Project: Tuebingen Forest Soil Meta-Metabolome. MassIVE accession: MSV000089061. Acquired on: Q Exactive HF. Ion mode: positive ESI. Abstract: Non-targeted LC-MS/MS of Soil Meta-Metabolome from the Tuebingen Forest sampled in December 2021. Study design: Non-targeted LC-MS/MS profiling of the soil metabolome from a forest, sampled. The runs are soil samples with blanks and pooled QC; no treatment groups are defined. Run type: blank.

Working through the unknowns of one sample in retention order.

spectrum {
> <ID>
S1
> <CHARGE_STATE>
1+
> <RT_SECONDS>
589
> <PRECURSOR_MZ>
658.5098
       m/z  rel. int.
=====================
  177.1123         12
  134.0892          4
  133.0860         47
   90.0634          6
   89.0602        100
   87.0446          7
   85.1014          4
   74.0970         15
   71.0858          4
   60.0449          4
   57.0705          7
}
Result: Likely formula C33H68O11 ([M+NH4]+, ion C33H72NO11+).
Ranked candidates for C33H68O11 [M+NH4]+: C13-Alcohol-10-ethoxylate, CCCCCCCCCCCCCOCCOCCOCCOCCOCCOCCOCCOCCOCCOCCO (0.22) | CCCCCCCCCCCC(C)OCCOCCOCCOCCOCCOCCOCCOCCOCCOCCO (0.20) | CC(C)CCCCCCCCCCOCCOCCOCCOCCOCCOCCOCCOCCOCCOCCO (0.05) | something else (0.53)
Peak formulas, by exact mass: 177.1123: C8H17O4+ | 133.0860: C6H13O3+ | 89.0602: C4H9O2+ | 87.0446: C4H7O2+ | 85.1014: C6H13+ | 71.0858: C5H11+ | 57.0705: C4H9+

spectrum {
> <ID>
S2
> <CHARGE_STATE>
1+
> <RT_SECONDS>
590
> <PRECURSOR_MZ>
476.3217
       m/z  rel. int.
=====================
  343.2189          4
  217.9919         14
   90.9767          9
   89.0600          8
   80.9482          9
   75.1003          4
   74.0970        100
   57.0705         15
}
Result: Low-mass fragments fit 89.0600 C4H9O2+, 74.0970 C4H12N+. Candidate ion formulas, none certain: C24H46NO8+ 0.24. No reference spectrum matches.

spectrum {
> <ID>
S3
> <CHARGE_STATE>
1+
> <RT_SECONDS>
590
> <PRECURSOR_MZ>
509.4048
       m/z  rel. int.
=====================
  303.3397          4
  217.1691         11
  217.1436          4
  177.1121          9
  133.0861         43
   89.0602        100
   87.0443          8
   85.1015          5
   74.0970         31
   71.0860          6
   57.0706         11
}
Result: Tentative composition C27H57O8+.
Peak formulas, by exact mass: 87.0443: C4H7O2+ | 85.1015: C6H13+ | 71.0860: C5H11+ | 57.0706: C4H9+

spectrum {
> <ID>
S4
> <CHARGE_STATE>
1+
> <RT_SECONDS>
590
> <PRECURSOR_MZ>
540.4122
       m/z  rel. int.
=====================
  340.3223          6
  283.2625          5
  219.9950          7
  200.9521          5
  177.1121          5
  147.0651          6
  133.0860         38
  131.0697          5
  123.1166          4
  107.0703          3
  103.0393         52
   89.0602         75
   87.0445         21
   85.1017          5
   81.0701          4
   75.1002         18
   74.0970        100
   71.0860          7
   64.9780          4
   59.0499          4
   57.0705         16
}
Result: Tentative composition C27H58NO9+.
Peak formulas, by exact mass: 177.1121: C8H17O4+ | 147.0651: C6H11O4+ | 133.0860: C6H13O3+ | 131.0697: C6H11O3+ | 103.0393: C4H7O3+ | 89.0602: C4H9O2+ | 87.0445: C4H7O2+ | 85.1017: C6H13+ | 71.0860: C5H11+ | 57.0705: C4H9+

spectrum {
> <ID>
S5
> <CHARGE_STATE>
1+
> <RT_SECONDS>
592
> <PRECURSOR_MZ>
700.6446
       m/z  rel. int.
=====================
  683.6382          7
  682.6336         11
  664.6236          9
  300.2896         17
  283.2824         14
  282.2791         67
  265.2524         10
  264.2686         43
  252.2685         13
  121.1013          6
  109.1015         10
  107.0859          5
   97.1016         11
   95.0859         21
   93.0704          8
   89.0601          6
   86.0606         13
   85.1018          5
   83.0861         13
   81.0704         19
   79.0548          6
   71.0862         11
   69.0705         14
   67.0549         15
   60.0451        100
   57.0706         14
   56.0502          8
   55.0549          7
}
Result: Likely formula C42H85NO6 ([M+H]+, ion C42H86NO6+). Likely class: Sphingolipids.
Peak formulas, by exact mass: 664.6236: C42H82NO4+ loss of 2 H2O | 300.2896: C18H38NO2+ | 282.2791: C18H36NO+ | 265.2524: C18H33O+ | 264.2686: C18H34N+ | 252.2685: C17H34N+ | 121.1013: C9H13+ | 109.1015: C8H13+ | 107.0859: C8H11+ | 97.1016: C7H13+ | 95.0859: C7H11+ | 93.0704: C7H9+ | 86.0606: C4H8NO+ | 85.1018: C6H13+ | 83.0861: C6H11+ | 81.0704: C6H9+ | 79.0548: C6H7+ | 71.0862: C5H11+ | 69.0705: C5H9+ | 67.0549: C5H7+ | 60.0451: C2H6NO+ | 57.0706: C4H9+ | 56.0502: C3H6N+ | 55.0549: C4H7+

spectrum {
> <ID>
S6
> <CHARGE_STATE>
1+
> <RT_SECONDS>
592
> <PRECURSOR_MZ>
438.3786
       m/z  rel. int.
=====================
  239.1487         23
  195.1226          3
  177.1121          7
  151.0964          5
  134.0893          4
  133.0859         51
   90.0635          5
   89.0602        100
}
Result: Likely formula C23H48O6 ([M+NH4]+, ion C23H52NO6+). Likely class: Organooxygen compounds.
Ranked candidates for C23H48O6 [M+NH4]+: 2-[2-[2-[2-(2-tridecoxyethoxy)ethoxy]ethoxy]ethoxy]ethanol, CCCCCCCCCCCCCOCCOCCOCCOCCOCCO (0.20) | CCCCCCCCCCCC(C)OCCOCCOCCOCCOCCO (in silico) (0.11) | something else (0.69)
Peak formulas, by exact mass: 239.1487: C10H23O6+ | 151.0964: C6H15O4+

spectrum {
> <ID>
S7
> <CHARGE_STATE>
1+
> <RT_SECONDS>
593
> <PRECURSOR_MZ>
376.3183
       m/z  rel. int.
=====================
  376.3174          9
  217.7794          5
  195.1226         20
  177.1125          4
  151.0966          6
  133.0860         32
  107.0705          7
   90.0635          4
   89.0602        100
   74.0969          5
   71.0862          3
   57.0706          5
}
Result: Low-mass fragments fit 151.0966 C6H15O4+, 133.0860 C6H13O3+, 107.0705 C4H11O3+, 89.0602 C4H9O2+, 74.0969 C4H12N+. Formula: undetermined. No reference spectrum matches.

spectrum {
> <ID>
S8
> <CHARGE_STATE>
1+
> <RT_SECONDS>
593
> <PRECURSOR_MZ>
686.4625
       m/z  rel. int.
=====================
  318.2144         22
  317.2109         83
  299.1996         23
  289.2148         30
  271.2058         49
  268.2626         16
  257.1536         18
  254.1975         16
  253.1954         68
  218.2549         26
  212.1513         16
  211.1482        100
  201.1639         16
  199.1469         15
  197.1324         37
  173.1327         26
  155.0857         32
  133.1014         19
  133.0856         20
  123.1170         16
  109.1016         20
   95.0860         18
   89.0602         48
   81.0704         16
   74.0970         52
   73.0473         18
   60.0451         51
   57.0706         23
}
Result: Tentative composition C40H64NO8+.
Peak formulas, by exact mass: 271.2058: C19H27O+ | 257.1536: C17H21O2+ | 253.1954: C19H25+ | 211.1482: C16H19+ | 201.1639: C15H21+ | 197.1324: C15H17+ | 173.1327: C13H17+ | 155.0857: C12H11+ | 133.1014: C10H13+ | 123.1170: C9H15+ | 109.1016: C8H13+ | 95.0860: C7H11+ | 81.0704: C6H9+ | 57.0706: C4H9+

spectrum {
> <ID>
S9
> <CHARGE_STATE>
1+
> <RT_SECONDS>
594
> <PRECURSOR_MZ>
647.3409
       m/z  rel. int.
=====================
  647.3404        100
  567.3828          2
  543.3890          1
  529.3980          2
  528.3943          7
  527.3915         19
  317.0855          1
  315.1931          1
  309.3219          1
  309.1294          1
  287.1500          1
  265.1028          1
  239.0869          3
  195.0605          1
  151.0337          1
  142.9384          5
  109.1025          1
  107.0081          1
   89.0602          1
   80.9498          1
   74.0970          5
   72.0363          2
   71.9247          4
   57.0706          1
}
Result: Low-mass fragments fit 89.0602 C4H9O2+, 74.0970 C4H12N+. Formula: undetermined. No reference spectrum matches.

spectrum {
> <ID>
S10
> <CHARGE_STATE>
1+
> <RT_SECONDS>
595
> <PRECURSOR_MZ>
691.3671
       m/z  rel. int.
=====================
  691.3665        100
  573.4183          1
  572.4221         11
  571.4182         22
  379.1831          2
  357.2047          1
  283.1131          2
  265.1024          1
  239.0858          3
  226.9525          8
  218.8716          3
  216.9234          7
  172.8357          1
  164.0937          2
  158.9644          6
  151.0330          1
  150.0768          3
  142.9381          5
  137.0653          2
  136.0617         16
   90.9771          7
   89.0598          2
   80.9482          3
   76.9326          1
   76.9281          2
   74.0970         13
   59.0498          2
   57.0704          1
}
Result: Low-mass fragments fit 164.0937 C7H10N5+, 150.0768 C5H12NO4+, 136.0617 C5H6N5+, 89.0598 C4H9O2+, 74.0970 C4H12N+, 59.0498 C3H7O+, 57.0704 C4H9+. Formula: undetermined. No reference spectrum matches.

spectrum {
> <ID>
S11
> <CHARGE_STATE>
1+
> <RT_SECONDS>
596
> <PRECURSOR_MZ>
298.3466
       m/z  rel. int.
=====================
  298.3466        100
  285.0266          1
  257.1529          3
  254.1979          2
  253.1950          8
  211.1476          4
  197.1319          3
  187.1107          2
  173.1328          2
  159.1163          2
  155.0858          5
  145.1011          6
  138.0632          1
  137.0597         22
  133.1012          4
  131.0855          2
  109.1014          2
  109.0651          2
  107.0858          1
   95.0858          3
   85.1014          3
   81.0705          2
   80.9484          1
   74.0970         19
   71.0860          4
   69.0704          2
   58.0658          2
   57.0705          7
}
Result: Tentative composition C20H44N+.

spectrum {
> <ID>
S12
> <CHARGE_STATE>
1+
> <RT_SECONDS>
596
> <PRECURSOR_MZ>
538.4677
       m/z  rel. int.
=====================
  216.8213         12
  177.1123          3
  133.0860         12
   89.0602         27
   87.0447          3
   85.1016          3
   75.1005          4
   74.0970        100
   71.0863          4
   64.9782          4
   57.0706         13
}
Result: Tentative composition C29H64NO7+.
Peak formulas, by exact mass: 71.0863: C5H11+ | 57.0706: C4H9+

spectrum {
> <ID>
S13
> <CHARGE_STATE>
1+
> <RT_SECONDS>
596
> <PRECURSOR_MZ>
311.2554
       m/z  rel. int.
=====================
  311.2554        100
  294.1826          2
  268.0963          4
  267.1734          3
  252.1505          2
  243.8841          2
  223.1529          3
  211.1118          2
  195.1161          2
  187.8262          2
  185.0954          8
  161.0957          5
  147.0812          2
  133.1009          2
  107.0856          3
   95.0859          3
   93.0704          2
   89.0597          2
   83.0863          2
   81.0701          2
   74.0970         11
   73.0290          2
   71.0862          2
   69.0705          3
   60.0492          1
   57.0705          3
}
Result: The ion is C17H36NaO3+. Another ion of the same compound would help confirm this.

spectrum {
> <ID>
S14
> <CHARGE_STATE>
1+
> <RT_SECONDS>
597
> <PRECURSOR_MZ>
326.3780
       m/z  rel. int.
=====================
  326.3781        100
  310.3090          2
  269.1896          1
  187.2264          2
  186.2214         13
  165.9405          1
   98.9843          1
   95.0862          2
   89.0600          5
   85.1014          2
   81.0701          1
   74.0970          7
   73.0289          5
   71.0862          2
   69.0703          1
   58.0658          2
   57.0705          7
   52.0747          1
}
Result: Tentatively Didecyl-dimethylammonium, CCCCCCCCCC[N+](C)(C)CCCCCCCCCC or a related isomer (C22H48N, [M]+). Likely class: Organonitrogen compounds.
Ranked candidates for C22H48N [M]+: Didecyl-dimethylammonium, CCCCCCCCCC[N+](C)(C)CCCCCCCCCC (0.45) | decyl-diethyl-octylazanium, CCCCCCCCCC[N+](CC)(CC)CCCCCCCC (0.17) | something else (0.38)
Peak formulas, by exact mass: 326.3781: precursor | 186.2214: C12H28N+ | 85.1014: C6H13+ | 74.0970: C4H12N+ | 71.0862: C5H11+ | 69.0703: C5H9+ | 58.0658: C3H8N+ | 57.0705: C4H9+

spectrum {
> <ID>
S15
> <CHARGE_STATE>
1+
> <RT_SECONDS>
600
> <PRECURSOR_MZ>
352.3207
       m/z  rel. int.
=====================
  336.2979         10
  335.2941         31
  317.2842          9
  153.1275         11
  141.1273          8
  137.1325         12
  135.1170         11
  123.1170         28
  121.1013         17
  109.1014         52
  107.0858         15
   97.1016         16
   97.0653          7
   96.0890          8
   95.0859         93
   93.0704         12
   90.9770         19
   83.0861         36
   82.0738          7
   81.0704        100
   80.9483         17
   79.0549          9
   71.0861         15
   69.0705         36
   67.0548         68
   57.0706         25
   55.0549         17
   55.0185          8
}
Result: The ion is C22H42NO2+.
Peak formulas, by exact mass: 317.2842: C22H37O+ loss of H2O + NH3 | 153.1275: C10H17O+ | 141.1273: C9H17O+ | 137.1325: C10H17+ | 135.1170: C10H15+ | 123.1170: C9H15+ | 121.1013: C9H13+ | 109.1014: C8H13+ | 107.0858: C8H11+ | 97.1016: C7H13+ | 97.0653: C6H9O+ | 95.0859: C7H11+ | 93.0704: C7H9+ | 83.0861: C6H11+ | 81.0704: C6H9+ | 79.0549: C6H7+ | 71.0861: C5H11+ | 69.0705: C5H9+ | 67.0548: C5H7+ | 57.0706: C4H9+ | 55.0549: C4H7+ | 55.0185: C3H3O+

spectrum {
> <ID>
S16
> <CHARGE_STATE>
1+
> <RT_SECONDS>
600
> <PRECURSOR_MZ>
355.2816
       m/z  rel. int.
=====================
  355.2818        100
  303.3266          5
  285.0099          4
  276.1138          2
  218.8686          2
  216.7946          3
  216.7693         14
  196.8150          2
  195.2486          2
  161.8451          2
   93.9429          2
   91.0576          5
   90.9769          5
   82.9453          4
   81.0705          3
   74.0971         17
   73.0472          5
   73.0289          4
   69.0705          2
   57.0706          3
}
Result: The ion is C19H40NaO4+. Another ion of the same compound would help confirm this.

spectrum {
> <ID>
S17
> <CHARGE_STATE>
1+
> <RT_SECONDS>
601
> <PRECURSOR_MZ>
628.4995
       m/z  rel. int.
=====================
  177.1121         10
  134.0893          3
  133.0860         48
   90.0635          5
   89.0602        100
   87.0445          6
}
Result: Tentatively CCCCCCCCCCCCCCOCCOCCOCCOCCOCCOCCOCCOCCOCCO or a related isomer (C32H66O10, [M+NH4]+). Likely class: Organooxygen compounds.
Ranked candidates for C32H66O10 [M+NH4]+: CCCCCCCCCCCCCCOCCOCCOCCOCCOCCOCCOCCOCCOCCO (0.65) | something else (0.35)
Peak formulas, by exact mass: 177.1121: C8H17O4+ | 133.0860: C6H13O3+ | 89.0602: C4H9O2+ | 87.0445: C4H7O2+

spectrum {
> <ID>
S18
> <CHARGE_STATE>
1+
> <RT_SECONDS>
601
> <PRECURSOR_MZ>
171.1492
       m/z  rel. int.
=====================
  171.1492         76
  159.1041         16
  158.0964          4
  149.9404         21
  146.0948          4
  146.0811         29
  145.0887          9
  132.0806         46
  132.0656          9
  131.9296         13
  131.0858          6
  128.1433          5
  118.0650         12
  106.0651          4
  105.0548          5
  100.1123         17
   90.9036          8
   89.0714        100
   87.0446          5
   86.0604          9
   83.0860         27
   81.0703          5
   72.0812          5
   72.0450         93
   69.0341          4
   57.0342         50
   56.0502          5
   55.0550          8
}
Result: Likely formula C9H18N2O ([M+H]+, ion C9H19N2O+).
Peak formulas, by exact mass: 171.1492: precursor | 128.1433: C8H18N+ loss of HNCO | 100.1123: C6H14N+ loss of C3H5NO | 89.0714: C3H9N2O+ loss of C6H10 | 86.0604: C4H8NO+ loss of C5H11N | 83.0860: C6H11+ loss of C3H8N2O | 81.0703: C6H9+ loss of C3H10N2O | 72.0812: C4H10N+ loss of C5H9NO | 72.0450: C3H6NO+ loss of C6H13N | 69.0341: C4H5O+ | 57.0342: C3H5O+ | 56.0502: C3H6N+ | 55.0550: C4H7+

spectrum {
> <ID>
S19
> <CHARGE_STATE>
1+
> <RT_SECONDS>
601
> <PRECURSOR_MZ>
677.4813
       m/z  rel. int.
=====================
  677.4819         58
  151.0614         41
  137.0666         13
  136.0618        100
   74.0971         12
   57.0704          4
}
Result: Tentative composition C34H70NaO11+. Another ion of the same compound would help confirm this.
